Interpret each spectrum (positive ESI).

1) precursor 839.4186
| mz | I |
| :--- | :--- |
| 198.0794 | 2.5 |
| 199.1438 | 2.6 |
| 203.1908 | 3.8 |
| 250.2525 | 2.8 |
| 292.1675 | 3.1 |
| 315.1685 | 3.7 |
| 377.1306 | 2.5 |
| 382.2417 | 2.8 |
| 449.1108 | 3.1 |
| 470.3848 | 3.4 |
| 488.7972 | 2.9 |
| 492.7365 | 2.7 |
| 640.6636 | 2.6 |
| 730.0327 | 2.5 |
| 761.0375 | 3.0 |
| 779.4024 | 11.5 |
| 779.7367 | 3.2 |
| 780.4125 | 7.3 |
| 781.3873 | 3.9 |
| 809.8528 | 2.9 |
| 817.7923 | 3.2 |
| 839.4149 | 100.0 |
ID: Tentative composition C44H64NaO14+. A better scan would help confirm this. It comes off at 6.5 min.

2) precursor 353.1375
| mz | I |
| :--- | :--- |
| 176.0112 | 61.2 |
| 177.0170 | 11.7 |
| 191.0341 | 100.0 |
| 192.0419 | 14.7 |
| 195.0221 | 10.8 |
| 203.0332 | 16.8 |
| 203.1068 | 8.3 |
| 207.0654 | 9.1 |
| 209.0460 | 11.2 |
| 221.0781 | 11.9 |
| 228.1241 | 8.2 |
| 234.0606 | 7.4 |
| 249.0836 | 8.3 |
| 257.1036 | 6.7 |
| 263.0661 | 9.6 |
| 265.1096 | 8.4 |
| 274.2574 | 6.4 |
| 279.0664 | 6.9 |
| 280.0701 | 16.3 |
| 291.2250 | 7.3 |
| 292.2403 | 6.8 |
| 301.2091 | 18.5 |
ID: Tentative composition C21H21O5+. This ion alone may not settle the call. It comes off at 6.0 min.
Peaks: m/z 191.0341 C10H7O4+ | m/z 192.0419 C10H8O4+• | m/z 203.0332 C11H7O4+ | m/z 203.1068 C13H15O2+ | m/z 207.0654 C11H11O4+

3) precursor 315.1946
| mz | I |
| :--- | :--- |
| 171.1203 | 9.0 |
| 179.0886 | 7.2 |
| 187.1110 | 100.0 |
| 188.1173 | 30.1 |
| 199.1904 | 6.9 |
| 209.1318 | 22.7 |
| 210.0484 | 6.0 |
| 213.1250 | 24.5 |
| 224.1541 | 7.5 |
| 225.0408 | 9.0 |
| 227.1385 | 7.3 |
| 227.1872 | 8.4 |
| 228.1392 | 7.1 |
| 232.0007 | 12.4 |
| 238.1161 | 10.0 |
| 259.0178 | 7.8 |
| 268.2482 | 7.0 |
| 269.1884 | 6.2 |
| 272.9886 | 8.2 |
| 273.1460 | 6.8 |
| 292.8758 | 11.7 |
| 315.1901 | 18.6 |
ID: Likely CC(C)c1ccc2c(c1)C(=O)CC1C(C)(C(=O)O)CCCC21C (C20H26O3, [M+H]+). It comes off at 6.3 min.
Peaks: m/z 187.1110 C13H15O+ | m/z 209.1318 C16H17+ | m/z 269.1884 C19H25O+
Chance of each structure for C20H26O3 [M+H]+: CC(C)c1ccc2c(c1)C(=O)CC1C(C)(C(=O)O)CCCC21C, p=72% | 12-Oxograndiflorenic acid, C=C1CC23CCC4C(C)(C(=O)O)CCCC4(C)C2=CC(=O)C1C3, p=3% | none of these, p=25%

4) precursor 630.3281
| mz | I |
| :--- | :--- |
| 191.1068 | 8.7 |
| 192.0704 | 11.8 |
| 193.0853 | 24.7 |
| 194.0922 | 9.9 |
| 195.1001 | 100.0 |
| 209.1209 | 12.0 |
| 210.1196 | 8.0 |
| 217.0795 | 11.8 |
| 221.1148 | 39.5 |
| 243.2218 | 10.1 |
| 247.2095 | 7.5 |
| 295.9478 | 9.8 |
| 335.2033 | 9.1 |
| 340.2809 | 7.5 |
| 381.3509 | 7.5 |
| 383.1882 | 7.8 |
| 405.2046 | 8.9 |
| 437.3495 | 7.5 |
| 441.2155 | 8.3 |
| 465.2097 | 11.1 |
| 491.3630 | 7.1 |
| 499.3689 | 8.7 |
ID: Tentative composition C34H48NO10+. A better scan would help confirm this. It comes off at 7.2 min.

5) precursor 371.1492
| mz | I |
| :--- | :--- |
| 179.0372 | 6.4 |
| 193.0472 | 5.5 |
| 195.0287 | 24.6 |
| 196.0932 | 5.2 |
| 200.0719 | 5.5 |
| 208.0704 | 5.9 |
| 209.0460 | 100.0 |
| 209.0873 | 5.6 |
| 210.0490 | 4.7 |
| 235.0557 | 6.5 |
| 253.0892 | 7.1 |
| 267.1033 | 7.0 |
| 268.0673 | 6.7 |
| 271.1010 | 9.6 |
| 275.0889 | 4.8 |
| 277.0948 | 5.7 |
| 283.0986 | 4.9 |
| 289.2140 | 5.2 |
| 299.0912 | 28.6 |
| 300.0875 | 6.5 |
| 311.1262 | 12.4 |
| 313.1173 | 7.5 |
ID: Tentative composition C21H23O6+. A better scan would help confirm this. It comes off at 6.0 min.

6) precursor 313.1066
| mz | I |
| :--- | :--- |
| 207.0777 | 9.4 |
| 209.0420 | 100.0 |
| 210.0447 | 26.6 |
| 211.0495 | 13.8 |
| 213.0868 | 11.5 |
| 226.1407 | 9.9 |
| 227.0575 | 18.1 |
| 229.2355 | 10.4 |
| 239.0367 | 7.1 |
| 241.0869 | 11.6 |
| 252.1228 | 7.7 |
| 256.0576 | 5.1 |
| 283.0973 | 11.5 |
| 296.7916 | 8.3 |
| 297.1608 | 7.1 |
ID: Tentative composition C18H17O5+. Some main peaks are unassigned, so the spectrum may be mixed. It comes off at 5.1 min.

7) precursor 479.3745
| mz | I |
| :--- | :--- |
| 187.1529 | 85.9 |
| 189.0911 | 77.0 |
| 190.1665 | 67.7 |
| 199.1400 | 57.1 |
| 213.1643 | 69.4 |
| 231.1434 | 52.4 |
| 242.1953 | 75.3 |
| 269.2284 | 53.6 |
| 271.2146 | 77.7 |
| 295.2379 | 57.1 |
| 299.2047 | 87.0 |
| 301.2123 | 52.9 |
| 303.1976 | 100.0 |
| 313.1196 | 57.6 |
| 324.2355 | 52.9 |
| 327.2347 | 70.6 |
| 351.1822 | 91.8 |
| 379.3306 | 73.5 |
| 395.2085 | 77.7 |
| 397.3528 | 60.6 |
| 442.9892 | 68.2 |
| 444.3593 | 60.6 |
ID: Tentative composition C29H51O5+. A better scan would help confirm this. Some main peaks are unassigned, so the spectrum may be mixed. It comes off at 6.8 min.

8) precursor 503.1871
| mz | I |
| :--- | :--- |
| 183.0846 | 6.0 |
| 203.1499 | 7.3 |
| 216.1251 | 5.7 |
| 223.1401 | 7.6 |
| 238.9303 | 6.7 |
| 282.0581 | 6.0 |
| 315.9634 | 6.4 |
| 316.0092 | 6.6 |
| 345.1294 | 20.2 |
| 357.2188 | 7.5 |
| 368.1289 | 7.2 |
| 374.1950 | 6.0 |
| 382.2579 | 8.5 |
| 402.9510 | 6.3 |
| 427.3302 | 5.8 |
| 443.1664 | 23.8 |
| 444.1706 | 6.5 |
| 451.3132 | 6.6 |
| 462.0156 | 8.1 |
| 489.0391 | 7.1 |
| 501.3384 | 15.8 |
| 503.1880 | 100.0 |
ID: Tentative composition C24H32NaO10+. A better scan would help confirm this. It comes off at 5.2 min.

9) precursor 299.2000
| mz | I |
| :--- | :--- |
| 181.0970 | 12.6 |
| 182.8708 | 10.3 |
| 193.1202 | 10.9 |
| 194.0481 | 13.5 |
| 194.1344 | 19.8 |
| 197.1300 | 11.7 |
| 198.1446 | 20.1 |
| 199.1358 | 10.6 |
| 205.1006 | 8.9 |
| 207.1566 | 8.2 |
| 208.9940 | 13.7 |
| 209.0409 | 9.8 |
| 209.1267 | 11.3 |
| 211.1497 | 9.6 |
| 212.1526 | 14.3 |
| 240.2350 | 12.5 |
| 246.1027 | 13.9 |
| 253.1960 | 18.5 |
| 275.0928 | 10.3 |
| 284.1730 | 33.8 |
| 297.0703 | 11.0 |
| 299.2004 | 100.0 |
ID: Ion formula C20H27O2+; adduct and structure open. A better scan would help confirm this. Some main peaks are unassigned, so the spectrum may be mixed. It comes off at 5.5 min.

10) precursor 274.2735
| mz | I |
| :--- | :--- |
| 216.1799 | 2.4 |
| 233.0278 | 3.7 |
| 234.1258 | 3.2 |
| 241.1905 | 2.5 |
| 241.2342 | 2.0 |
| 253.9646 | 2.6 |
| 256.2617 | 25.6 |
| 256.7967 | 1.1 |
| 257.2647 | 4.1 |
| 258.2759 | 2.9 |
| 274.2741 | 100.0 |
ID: Tentative composition C16H36NO2+. It comes off at 5.3 min.

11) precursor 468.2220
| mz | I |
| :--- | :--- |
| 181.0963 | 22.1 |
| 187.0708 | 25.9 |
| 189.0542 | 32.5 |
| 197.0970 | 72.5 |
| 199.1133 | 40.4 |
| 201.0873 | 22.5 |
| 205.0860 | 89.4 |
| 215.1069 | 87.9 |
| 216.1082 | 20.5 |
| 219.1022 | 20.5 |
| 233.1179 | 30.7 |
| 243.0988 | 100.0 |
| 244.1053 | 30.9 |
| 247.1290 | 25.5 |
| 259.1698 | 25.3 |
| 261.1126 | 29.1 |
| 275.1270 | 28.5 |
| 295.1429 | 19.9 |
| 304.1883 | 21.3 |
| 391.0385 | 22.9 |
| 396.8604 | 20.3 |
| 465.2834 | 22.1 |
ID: Likely formula C23H30O9 ([M+NH4]+, ion C23H34NO9+). It comes off at 4.8 min.

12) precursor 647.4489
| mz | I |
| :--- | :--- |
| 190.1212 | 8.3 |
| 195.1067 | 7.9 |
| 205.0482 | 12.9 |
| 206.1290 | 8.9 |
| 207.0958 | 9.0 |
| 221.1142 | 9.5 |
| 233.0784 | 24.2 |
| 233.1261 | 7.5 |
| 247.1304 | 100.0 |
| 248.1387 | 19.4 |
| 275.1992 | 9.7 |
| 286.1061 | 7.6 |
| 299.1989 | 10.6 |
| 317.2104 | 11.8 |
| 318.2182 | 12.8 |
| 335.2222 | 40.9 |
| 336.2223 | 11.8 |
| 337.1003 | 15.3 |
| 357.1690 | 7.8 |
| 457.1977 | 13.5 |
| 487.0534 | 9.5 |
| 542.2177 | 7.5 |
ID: Tentative composition C36H64NaO8+. It comes off at 6.7 min.
Peaks: m/z 221.1142 C11H18NaO3+ | m/z 233.0784 C11H14NaO4+ | m/z 247.1304 C13H20NaO3+ | m/z 317.2104 C20H29O3+ | m/z 318.2182 C20H30O3+• | m/z 335.2222 C20H31O4+

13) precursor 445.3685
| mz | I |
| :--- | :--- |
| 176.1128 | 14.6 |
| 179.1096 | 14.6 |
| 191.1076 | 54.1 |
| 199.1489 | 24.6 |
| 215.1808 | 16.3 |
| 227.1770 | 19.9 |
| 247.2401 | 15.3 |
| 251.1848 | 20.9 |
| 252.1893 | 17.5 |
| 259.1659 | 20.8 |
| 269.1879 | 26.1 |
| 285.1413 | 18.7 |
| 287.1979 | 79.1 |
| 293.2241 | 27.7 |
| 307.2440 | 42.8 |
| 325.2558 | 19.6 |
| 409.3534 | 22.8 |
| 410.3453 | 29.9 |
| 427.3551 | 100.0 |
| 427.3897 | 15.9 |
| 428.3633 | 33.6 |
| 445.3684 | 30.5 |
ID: Tentative composition C29H49O3+. It comes off at 7.2 min.

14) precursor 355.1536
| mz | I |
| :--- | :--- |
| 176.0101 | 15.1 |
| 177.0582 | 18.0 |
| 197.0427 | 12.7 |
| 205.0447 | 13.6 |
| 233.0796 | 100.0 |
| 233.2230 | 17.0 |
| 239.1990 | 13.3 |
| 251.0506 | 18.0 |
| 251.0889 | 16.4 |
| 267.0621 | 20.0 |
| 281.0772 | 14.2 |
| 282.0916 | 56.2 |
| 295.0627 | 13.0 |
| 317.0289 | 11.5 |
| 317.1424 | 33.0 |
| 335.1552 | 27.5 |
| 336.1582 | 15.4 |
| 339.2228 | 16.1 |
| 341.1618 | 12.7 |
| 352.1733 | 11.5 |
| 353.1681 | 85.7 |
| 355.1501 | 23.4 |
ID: Tentative composition C21H23O5+. Some main peaks are unassigned, so the spectrum may be mixed. It comes off at 6.2 min.

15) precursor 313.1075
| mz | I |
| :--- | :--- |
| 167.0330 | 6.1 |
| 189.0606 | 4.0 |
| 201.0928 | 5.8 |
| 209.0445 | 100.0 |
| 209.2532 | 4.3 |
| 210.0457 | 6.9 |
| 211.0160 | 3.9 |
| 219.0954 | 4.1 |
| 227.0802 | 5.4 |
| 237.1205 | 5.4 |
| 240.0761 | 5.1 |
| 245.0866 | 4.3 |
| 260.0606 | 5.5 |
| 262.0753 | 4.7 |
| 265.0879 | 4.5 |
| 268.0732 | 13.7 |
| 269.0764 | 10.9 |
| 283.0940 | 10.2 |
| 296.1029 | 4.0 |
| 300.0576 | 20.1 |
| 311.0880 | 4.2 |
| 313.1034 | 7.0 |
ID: Likely formula C18H16O5 ([M+H]+, ion C18H17O5+). A better scan would help confirm this. It comes off at 5.4 min.
Peaks: m/z 167.0330 C8H7O4+ | m/z 209.0445 C10H9O5+ | m/z 268.0732 C16H12O4+• | m/z 313.1034 C18H17O5+ (precursor)

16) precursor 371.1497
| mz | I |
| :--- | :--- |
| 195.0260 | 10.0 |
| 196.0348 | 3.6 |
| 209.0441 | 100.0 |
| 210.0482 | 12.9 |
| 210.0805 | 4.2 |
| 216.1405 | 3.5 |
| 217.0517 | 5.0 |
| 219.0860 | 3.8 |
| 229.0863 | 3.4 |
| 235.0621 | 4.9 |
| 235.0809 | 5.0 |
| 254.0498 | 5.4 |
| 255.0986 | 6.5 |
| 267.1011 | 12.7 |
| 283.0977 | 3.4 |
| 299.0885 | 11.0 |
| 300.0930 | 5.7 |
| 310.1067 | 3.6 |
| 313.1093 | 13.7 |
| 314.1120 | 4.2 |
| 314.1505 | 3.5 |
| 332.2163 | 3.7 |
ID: Tentative composition C21H23O6+. A better scan would help confirm this. It comes off at 6.0 min.
Peaks: m/z 209.0441 C10H9O5+ | m/z 267.1011 C17H15O3+

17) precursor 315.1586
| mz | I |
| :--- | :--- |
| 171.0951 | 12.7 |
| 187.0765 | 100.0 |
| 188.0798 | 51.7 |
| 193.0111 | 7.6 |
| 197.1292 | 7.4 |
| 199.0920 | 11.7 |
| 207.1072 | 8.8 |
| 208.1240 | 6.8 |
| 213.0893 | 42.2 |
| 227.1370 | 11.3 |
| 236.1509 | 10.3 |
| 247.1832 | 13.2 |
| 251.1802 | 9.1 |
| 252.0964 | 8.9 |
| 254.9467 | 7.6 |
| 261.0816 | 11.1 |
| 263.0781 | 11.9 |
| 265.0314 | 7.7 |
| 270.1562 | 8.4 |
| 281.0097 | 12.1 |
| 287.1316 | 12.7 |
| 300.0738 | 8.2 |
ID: Tentative composition C19H23O4+. It comes off at 5.0 min.

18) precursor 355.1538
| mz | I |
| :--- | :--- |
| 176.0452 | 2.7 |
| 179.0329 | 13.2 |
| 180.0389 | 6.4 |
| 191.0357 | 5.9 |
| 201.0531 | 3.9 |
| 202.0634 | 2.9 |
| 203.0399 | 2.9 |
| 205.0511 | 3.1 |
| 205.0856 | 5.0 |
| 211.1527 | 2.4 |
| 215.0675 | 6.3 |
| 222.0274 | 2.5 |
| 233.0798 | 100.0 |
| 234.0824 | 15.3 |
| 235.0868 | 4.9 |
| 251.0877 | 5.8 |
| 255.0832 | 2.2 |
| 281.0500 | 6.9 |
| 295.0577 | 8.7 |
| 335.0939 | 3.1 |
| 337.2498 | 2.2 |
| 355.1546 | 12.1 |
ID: Tentative composition C21H23O5+. A better scan would help confirm this. It comes off at 6.1 min.
Peaks: m/z 179.0329 C9H7O4+ | m/z 205.0856 C12H13O3+ | m/z 233.0798 C13H13O4+ | m/z 355.1546 C21H23O5+ (precursor)

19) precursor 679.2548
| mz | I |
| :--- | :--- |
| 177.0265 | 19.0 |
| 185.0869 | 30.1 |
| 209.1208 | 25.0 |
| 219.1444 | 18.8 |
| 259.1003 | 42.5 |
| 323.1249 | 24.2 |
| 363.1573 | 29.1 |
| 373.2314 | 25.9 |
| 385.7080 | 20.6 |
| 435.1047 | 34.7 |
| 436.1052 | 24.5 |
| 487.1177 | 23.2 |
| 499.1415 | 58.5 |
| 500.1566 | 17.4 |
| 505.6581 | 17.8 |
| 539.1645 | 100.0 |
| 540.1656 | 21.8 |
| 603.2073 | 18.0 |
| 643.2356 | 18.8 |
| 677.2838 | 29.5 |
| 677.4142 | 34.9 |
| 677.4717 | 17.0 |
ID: Mass differences fit 2 H2O to 643.2356. It comes off at 7.1 min.

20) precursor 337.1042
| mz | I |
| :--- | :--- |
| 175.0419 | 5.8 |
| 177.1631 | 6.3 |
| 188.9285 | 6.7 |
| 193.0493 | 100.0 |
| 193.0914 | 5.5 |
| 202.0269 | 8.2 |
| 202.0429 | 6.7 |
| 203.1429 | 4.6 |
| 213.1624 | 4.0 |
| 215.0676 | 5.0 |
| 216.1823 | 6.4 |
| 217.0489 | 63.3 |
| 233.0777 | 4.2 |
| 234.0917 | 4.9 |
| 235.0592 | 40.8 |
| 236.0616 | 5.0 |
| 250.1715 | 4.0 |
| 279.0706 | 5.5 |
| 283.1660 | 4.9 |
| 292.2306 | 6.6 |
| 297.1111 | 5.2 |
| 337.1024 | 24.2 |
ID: Tentative composition C18H18NaO5+. This ion alone may not settle the call. It comes off at 6.1 min.
Peaks: m/z 193.0493 C10H9O4+ | m/z 215.0676 C11H12NaO3+ | m/z 217.0489 C12H9O4+ | m/z 233.0777 C11H14NaO4+ | m/z 235.0592 C12H11O5+ | m/z 297.1111 C18H17O4+ | m/z 337.1024 C18H18NaO5+ (precursor)

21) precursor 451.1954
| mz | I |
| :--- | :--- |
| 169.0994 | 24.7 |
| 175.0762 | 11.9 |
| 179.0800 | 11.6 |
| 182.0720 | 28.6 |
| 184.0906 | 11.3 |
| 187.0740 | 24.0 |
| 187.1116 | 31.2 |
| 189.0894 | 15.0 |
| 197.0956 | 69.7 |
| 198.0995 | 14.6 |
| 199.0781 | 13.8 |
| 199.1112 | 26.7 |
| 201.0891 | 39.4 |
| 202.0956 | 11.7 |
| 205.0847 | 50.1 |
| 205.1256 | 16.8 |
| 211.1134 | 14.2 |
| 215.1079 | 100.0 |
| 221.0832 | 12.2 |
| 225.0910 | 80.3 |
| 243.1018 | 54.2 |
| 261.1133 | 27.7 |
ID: Ion formula C23H31O9+; adduct and structure open. It comes off at 5.1 min.

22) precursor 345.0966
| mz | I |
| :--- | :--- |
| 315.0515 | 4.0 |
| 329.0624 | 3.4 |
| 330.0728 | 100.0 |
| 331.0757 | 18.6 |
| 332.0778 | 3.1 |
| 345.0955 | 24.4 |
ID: Tentative composition C18H17O7+. The call may need more than this one scan. It comes off at 5.0 min.
Peaks: m/z 330.0728 C17H14O7+• | m/z 345.0955 C18H17O7+ (precursor)
Chance of each structure for C18H16O7 [M+H]+: Eupatorin, COc1ccc(-c2cc(=O)c3c(O)c(OC)c(OC)cc3o2)cc1O, p=30% | Cirsilineol, COc1cc(-c2cc(=O)c3c(O)c(OC)c(OC)cc3o2)ccc1O, p=6% | none of these, p=64%

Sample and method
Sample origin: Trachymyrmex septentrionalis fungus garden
Acquired on: maXis
Run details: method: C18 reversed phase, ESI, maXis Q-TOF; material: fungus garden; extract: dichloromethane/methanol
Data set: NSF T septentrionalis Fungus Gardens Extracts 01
